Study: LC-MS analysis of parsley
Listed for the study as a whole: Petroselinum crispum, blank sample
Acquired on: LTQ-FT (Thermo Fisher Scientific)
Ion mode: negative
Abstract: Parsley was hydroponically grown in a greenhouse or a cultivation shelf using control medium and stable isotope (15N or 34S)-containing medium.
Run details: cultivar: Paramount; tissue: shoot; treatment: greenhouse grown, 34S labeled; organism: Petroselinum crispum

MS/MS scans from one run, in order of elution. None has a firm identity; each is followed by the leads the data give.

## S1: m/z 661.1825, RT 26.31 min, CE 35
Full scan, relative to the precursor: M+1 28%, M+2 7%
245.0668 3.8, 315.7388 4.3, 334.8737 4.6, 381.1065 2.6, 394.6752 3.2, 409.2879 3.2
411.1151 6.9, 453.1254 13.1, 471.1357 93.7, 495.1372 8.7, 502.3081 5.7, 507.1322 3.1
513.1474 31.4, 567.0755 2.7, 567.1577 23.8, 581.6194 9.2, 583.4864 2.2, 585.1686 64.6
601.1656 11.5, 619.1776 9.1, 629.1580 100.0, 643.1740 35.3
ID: Ion formula probably C24H37O21-. Confidence 0.58.
Peak assignments: m/z 643.1740 C24H35O20- loss of H2O; m/z 629.1580 C23H33O20- loss of CH4O; m/z 585.1686 C22H33O18- loss of C2H4O3; m/z 567.1577 C22H31O17- loss of C2H6O4; m/z 513.1474 C19H29O16-; m/z 495.1372 C19H27O15-; m/z 471.1357 C17H27O15-; m/z 453.1254 C17H25O14-; m/z 411.1151 C15H23O13-

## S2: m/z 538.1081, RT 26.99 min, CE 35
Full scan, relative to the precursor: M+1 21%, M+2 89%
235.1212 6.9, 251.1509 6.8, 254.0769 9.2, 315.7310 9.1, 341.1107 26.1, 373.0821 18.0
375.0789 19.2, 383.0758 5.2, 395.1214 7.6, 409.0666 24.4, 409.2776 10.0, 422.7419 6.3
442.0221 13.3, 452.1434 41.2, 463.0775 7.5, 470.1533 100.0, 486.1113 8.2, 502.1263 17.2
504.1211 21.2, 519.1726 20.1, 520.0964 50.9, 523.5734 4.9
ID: Mass differences fit H2O to 520.0964, H2S to 504.1211, C5H7NO3 to 409.0666. No formula scored well. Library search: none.

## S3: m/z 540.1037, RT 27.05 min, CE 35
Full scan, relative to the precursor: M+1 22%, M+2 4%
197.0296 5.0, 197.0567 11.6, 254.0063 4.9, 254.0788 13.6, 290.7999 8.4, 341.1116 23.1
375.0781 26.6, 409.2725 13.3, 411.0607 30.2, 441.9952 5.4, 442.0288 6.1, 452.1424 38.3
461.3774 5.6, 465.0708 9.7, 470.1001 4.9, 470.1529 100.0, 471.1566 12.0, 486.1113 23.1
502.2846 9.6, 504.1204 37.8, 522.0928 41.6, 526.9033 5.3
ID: Mass differences fit H2O to 522.0928, C5H7NO3 to 411.0607. No formula scored well. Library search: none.

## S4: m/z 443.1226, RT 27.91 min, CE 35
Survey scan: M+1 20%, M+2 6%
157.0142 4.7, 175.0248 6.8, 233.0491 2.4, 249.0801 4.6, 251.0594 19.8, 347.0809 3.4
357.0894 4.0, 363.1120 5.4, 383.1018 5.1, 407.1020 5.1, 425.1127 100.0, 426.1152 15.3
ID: Mass differences fit H2O to 425.1127. No formula scored well. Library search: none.

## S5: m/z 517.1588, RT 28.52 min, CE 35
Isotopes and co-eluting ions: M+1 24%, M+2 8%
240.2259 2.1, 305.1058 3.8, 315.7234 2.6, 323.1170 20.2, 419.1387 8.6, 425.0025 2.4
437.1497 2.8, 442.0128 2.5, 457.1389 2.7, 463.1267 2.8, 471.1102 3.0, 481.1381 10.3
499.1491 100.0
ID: Mass differences fit H2O to 499.1491, 2 H2O to 481.1381. No formula scored well. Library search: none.

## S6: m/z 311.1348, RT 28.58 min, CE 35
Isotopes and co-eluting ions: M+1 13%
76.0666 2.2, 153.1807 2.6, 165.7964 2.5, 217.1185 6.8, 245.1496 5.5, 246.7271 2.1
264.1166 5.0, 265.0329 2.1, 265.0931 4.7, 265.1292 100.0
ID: Ion formula probably C12H23O9-. A better scan would help confirm this. Confidence 0.77.
Peak assignments: m/z 265.1292 C11H21O7- loss of CH2O2; m/z 265.0931 C10H17O8- loss of C2H6O

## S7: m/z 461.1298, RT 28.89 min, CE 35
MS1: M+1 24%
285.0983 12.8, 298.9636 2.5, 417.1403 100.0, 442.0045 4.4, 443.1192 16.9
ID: Mass differences fit H2O to 443.1192, CO2 to 417.1403, C6H8O6 to 285.0983. No formula scored well. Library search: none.

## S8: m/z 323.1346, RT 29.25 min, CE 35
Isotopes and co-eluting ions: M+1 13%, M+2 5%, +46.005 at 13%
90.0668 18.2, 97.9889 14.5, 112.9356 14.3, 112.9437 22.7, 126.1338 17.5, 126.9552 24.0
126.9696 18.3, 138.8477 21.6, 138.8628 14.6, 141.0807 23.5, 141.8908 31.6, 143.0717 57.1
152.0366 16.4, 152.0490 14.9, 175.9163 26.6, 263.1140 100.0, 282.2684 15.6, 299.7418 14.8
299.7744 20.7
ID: Mass differences fit C2H4O2 to 263.1140, C6H12O6 to 143.0717. No formula scored well. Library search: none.

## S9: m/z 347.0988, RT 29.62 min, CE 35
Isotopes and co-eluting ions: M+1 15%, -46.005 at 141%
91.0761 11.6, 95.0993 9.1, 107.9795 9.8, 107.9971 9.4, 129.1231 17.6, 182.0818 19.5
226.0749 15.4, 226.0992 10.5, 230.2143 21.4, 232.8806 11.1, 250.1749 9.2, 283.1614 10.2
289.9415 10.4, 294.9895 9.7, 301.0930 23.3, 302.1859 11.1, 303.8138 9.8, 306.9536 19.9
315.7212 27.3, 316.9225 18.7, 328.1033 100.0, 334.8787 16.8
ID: Ion formula probably C14H19O10-. This ion alone may not settle the call. Some main peaks are unassigned, so the spectrum may be mixed.

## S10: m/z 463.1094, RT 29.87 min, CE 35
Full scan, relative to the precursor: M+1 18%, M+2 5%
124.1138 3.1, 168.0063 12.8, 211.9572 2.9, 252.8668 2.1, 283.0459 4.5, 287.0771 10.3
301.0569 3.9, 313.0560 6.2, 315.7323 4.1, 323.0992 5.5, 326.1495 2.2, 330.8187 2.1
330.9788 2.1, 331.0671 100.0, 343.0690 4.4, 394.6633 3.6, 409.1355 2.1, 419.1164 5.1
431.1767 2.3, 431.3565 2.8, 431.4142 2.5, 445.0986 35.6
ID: Ion formula probably C18H23O14-. Confidence 0.57.
Peak assignments: m/z 445.0986 C18H21O13- loss of H2O; m/z 331.0671 C13H15O10-; m/z 323.0992 C12H19O10-; m/z 313.0560 C13H13O9-; m/z 287.0771 C12H15O8-; m/z 283.0459 C12H11O8-; m/z 168.0063 C7H4O5-•

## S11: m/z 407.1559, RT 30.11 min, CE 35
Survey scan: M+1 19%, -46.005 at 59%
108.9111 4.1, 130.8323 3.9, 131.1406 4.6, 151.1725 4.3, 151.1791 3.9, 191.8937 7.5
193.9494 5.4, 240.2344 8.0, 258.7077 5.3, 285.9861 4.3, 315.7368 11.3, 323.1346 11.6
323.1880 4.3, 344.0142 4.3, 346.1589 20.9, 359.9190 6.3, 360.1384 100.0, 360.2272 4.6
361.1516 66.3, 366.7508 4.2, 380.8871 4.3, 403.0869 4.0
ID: Ion formula probably C17H27O11-. Some main peaks are unassigned, so the spectrum may be mixed.

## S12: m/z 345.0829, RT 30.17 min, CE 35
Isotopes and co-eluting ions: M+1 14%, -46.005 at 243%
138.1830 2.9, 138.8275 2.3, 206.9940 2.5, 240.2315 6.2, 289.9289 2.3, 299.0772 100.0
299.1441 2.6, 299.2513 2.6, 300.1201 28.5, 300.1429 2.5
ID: Ion formula probably C14H17O10-. Confidence 0.65.
Peak assignments: m/z 299.0772 C13H15O8- loss of CH2O2

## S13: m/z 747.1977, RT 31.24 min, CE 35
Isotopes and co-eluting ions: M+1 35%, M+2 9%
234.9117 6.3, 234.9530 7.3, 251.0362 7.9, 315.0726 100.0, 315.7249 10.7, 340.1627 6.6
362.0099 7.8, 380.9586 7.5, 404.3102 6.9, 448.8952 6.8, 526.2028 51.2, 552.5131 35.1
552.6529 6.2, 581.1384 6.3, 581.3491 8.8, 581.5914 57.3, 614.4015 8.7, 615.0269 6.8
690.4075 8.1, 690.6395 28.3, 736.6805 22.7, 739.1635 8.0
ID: Ion formula probably C31H39O21-. Some main peaks are unassigned, so the spectrum may be mixed.

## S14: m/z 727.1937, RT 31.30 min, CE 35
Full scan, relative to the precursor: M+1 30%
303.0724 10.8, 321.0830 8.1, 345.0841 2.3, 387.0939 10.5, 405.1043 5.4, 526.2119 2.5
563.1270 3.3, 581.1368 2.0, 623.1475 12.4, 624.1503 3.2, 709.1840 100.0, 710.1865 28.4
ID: Mass differences fit H2O to 709.1840. Formula candidates: C31H37FN2O15P-, score 0.39. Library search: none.

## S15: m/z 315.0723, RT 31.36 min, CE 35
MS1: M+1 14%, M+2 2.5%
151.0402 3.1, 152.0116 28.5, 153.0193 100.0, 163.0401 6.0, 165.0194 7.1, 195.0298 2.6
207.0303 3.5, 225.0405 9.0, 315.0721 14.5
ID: Ion formula probably C13H15O9-. The call may need more than this one scan. Confidence 0.84.
Peak assignments: m/z 315.0721 C13H15O9- precursor; m/z 225.0405 C10H9O6- loss of C3H6O3; m/z 165.0194 C8H5O4-; m/z 163.0401 C9H7O3-; m/z 153.0193 C7H5O4-; m/z 152.0116 C7H4O4-•

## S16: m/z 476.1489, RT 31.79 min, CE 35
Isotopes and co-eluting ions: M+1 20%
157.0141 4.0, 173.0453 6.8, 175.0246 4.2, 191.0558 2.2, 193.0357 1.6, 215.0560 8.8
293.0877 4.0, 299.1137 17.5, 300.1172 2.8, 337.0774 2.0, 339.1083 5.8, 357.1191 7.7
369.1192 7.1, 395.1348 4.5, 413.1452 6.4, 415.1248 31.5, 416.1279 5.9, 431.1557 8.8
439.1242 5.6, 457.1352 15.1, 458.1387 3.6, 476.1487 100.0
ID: Composition C20H27O13-; not identified further. What was isolated is the M+1 isotope of that ion. Confidence 0.93.

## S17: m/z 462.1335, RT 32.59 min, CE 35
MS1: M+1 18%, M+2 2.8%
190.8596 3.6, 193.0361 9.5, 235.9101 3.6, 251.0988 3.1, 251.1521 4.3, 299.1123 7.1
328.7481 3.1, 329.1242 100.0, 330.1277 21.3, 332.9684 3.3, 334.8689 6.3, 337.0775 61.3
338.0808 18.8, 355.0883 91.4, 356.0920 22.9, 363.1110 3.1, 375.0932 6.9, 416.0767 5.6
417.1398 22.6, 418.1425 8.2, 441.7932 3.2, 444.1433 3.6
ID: Formula candidates: C21H24N3O7S-, score 0.76. The first would be C21H25N3O7S as [M-H]-. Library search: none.

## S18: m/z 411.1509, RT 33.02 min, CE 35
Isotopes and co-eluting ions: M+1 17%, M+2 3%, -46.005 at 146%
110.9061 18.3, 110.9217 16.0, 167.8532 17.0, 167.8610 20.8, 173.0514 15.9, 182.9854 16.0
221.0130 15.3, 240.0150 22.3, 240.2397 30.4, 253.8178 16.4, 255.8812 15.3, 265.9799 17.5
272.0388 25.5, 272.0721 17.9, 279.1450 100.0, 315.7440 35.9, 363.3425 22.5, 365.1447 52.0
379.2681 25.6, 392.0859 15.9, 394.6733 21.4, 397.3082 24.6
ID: Ion formula probably C16H27O12-. Some main peaks are unassigned, so the spectrum may be mixed.

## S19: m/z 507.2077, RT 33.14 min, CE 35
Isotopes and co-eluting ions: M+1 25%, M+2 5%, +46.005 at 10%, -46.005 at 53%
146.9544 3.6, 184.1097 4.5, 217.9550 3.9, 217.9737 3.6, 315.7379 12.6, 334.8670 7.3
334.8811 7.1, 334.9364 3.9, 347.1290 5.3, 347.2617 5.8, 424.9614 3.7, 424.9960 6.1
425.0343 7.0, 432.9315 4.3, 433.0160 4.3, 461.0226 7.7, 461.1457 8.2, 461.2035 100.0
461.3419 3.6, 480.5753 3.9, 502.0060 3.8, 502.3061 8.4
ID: Ion formula probably C22H35O13-. Confidence 0.81.
Peak assignments: m/z 461.2035 C21H33O11- loss of CH2O2

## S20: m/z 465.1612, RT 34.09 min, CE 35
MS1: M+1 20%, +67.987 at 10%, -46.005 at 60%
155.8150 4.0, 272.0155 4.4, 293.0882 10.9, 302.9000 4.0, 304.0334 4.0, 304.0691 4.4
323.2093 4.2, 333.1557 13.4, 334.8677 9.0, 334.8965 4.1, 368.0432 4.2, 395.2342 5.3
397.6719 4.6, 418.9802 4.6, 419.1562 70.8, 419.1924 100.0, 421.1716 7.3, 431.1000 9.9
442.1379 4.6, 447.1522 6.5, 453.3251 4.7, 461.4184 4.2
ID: Ion formula probably C19H29O13-. Some main peaks are unassigned, so the spectrum may be mixed.

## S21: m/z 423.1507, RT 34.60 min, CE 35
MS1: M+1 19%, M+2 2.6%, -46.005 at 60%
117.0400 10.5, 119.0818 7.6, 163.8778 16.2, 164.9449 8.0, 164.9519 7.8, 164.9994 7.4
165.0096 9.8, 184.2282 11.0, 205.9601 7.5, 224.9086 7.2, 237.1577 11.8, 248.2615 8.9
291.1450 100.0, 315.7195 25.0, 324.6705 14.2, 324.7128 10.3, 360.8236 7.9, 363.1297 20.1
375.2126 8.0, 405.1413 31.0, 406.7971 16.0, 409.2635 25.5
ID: Mass differences fit H2O to 405.1413, C2H4O2 to 363.1297. Formula candidates: C18H23N4O8-, score 0.10. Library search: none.

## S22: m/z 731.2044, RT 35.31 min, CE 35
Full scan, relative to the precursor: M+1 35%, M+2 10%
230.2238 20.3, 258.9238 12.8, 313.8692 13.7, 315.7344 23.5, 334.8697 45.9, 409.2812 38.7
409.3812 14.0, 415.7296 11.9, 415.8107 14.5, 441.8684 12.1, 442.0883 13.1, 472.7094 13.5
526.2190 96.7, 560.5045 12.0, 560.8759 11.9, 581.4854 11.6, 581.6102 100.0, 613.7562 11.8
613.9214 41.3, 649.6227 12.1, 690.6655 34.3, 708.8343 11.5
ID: Ion formula probably C31H39O20-. Some main peaks are unassigned, so the spectrum may be mixed.
